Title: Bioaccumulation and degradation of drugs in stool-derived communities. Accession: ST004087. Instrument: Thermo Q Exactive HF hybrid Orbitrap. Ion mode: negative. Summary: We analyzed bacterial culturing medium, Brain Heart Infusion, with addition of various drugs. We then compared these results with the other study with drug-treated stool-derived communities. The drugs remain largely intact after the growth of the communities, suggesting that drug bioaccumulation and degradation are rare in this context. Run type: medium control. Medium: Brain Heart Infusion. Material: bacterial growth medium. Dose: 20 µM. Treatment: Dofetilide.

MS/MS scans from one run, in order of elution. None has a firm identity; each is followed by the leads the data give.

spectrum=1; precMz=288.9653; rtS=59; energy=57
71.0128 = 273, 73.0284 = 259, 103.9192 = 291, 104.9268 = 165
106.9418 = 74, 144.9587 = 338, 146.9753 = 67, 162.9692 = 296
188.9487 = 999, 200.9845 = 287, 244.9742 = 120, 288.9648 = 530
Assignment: Likely inorganic or metal-containing ion.

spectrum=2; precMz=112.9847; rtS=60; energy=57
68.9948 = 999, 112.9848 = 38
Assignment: Likely Trifluoroacetic acid, O=C(O)C(F)(F)F (C2HF3O2, [M-H]-). Class: Carboxylic acids and derivatives. This scan alone may not settle the call.
Structure candidates for C2HF3O2 [M-H]-, most likely first: Trifluoroacetic acid, O=C(O)C(F)(F)F 77% | not listed 23%
Annotated peaks: 68.9948 = CF3- loss of CO2 | 112.9848 = C2F3O2- (precursor)

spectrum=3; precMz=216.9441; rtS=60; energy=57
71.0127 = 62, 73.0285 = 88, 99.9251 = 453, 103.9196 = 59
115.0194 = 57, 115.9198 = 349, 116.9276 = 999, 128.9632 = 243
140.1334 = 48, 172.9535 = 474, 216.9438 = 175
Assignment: Likely inorganic or metal-containing ion.

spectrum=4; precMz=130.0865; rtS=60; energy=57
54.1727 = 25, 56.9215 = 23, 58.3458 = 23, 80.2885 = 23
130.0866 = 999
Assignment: Best ion formula, uncertain: C6H12NO2-. This scan alone may not settle the call.

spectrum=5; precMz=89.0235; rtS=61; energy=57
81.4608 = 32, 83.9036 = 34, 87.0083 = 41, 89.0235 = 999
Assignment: Ion formula C3H5O3-; adduct and structure open. This scan alone may not settle the call.

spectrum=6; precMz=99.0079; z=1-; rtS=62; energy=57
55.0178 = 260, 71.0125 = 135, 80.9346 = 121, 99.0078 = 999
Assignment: C4H3O3-; most likely C4H4O3 as [M-H]-. No structure assigned.
Structure candidates for C4H4O3 [M-H]-, most likely first: Succinic anhydride, O=C1CCC(=O)O1 41% | 4-oxooxetane-2-carbaldehyde, O=CC1CC(=O)O1 4% | not listed 55%
Annotated peaks: 55.0178 = C3H3O- loss of CO2 | 71.0125 = C3H3O2- loss of CO | 99.0078 = C4H3O3- (precursor)

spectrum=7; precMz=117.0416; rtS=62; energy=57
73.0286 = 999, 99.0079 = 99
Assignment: Best ion formula, uncertain: C2H5N4O2-. This scan alone may not settle the call. The spectrum may be mixed.
Structure candidates for C2H6N4O2 [M-H]-, most likely first: Biurea, NC(=O)NNC(N)=O 18% | not listed 82%

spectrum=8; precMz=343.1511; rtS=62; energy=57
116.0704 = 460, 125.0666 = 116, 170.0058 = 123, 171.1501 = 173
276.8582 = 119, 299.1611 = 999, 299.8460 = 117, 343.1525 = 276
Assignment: Best ion formula, uncertain: C15H23N2O7-.
Annotated peaks: 116.0704 = C5H10NO2- | 171.1501 = C9H19N2O- | 299.1611 = C14H23N2O5- loss of CO2 | 343.1525 = C15H23N2O7- (precursor)

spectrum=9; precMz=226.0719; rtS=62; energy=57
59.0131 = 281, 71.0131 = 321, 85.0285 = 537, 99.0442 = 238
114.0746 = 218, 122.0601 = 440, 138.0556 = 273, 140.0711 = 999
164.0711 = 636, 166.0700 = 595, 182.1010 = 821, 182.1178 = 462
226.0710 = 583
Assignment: Best ion formula, uncertain: C10H12NO5-.
Annotated peaks: 59.0131 = C2H3O2- | 71.0131 = C3H3O2- | 85.0285 = C4H5O2- | 99.0442 = C5H7O2- | 122.0601 = C7H8NO- | 138.0556 = C7H8NO2- loss of C3H4O3 | 140.0711 = C7H10NO2- loss of C3H2O3 | 164.0711 = C9H10NO2- loss of CH2O3 | 226.0710 = C10H12NO5- (precursor)

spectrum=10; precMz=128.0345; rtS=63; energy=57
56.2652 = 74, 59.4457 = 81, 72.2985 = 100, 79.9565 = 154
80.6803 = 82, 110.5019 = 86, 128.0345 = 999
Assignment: Ion formula C5H6NO3-; adduct and structure open. May be an in-source fragment.

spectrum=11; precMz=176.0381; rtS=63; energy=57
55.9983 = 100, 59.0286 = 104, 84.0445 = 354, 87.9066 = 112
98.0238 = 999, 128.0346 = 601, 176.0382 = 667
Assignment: Likely N-formyl-l-methionine, CSCCC(NC=O)C(=O)O (C6H11NO3S, [M-H]-). Class: Carboxylic acids and derivatives.
Structure candidates for C6H11NO3S [M-H]-, most likely first: N-formyl-l-methionine, CSCCC(NC=O)C(=O)O 74% | not listed 26%
Annotated peaks: 84.0445 = C4H6NO- loss of C2H4O2S | 98.0238 = C4H4NO2- loss of C2H6OS | 128.0346 = C5H6NO3- loss of CH4S | 176.0382 = C6H10NO3S- (precursor)

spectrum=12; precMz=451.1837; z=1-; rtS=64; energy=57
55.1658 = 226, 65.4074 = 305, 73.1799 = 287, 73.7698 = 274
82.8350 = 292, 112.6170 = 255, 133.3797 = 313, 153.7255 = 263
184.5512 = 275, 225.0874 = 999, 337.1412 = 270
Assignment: Ion formula C20H27N4O8-; adduct and structure open. This ion alone may not settle the call. Some main peaks are unassigned, so the spectrum may be mixed.

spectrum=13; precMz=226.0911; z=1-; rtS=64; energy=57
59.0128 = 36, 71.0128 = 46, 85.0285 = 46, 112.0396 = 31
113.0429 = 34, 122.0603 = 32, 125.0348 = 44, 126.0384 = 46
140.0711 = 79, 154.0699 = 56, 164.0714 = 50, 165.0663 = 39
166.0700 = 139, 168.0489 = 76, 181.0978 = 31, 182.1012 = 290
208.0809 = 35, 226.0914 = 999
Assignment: Ion formula C10H13N2O4-; adduct and structure open. The selected precursor is its M+1 isotope peak.

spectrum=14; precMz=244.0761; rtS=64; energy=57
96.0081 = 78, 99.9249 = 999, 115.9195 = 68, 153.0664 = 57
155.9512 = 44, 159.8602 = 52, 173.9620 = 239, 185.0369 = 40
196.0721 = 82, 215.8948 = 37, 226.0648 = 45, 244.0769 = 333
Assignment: C9H14N3O3S-; most likely C9H15N3O3S as [M-H]-. No structure assigned. Some main peaks are unassigned, so the spectrum may be mixed.

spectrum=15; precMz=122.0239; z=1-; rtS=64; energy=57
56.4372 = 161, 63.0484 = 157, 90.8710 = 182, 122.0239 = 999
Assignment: Best ion formula, uncertain: C6H4NO2-. This scan alone may not settle the call.

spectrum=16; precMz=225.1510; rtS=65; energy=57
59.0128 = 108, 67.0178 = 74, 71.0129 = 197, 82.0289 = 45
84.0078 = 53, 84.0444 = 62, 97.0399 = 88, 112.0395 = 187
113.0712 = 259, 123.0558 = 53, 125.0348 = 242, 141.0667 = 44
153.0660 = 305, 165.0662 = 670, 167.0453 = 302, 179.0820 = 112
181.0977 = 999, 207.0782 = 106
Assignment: No annotation. The spectrum may be mixed.

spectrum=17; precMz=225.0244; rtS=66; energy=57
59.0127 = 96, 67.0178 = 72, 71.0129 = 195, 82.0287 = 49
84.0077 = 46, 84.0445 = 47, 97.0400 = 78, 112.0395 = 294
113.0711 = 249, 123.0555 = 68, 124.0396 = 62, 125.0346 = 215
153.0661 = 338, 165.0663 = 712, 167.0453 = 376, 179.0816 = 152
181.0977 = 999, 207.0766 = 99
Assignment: Not annotated. The spectrum may be mixed.

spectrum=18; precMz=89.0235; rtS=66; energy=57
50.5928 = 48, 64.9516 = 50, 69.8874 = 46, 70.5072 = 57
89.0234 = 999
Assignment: Ion formula C3H5O3-; adduct and structure open. This scan alone may not settle the call.

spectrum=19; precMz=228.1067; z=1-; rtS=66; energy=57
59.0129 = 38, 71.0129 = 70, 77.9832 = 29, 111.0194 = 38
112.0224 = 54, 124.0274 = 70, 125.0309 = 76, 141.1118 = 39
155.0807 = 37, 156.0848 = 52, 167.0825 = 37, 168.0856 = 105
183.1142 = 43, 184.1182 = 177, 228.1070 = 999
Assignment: Best ion formula, uncertain: C10H15N2O4-. The selected precursor is its M+1 isotope peak.

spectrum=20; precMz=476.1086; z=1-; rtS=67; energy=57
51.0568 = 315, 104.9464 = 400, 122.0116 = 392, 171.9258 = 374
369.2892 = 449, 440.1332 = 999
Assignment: Ion formula C19H27ClN3O5S2-; adduct and structure open. This ion alone may not settle the call.

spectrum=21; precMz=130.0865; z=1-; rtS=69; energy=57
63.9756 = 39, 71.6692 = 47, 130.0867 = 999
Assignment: Best ion formula, uncertain: C6H12NO2-. This scan alone may not settle the call.

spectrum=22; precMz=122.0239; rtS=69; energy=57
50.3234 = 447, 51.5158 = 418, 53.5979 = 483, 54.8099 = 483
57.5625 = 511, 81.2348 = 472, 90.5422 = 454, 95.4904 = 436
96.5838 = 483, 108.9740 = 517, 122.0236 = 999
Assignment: Best ion formula, uncertain: C6H4NO2-. This scan alone may not settle the call. Some main peaks are unassigned, so the spectrum may be mixed.

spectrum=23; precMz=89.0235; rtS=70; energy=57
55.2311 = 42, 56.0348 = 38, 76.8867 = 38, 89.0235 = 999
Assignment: Best ion formula, uncertain: C3H5O3-. This scan alone may not settle the call.

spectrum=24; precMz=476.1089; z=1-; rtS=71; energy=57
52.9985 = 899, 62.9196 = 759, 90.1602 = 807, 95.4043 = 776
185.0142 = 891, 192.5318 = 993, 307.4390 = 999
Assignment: Best ion formula, uncertain: C19H27ClN3O5S2-. Some main peaks are unassigned, so the spectrum may be mixed.

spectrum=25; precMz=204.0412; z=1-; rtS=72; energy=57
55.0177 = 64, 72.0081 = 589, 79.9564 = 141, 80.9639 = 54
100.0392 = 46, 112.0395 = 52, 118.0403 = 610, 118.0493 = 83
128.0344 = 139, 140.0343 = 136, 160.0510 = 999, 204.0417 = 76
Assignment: C9H6N3O3-; most likely C9H7N3O3 as [M-H]-. No structure assigned. The spectrum may be mixed.
Annotated peaks: 55.0177 = C3H3O- | 72.0081 = C2H2NO2- | 118.0403 = C6H4N3- loss of C3H2O3 | 160.0510 = C8H6N3O- loss of CO2 | 204.0417 = C9H6N3O3- (precursor)
